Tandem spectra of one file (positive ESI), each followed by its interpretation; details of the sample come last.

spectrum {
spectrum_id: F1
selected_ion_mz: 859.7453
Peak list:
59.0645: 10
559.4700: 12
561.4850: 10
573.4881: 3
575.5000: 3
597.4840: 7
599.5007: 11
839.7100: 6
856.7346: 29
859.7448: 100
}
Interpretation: Ion formula C53H99N2O6+; adduct and structure open. Another ion of the same compound would help confirm this. Observed at 592 s.

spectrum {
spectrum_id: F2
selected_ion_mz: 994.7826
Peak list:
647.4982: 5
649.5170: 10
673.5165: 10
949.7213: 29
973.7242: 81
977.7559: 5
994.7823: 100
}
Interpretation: Ion formula C65H104NO6+; adduct and structure open. Observed at 593 s.

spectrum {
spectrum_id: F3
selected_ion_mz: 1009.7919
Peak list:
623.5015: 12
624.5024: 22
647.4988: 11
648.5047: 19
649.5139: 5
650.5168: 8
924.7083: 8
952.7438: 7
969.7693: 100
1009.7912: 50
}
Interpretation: Tentative composition C65H105N2O6+. Another ion of the same compound would help confirm this. Observed at 590 s.
Peak assignments: 624.5024 C43H64N2O+•; 647.4988 C38H67N2O6+; 648.5047 C38H68N2O6+•; 649.5139 C38H69N2O6+; 924.7083 C60H94NO6+ (C5H11N lost); 969.7693 C62H101N2O6+ (C3H4 lost); 1009.7912 C65H105N2O6+ precursor

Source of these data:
Species: Rattus norvegicus
Preparation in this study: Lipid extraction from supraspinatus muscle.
Time: 60 days after surgery
Material: supraspinatus muscle
Health: rotator cuff tear
Setting: right shoulder
Title: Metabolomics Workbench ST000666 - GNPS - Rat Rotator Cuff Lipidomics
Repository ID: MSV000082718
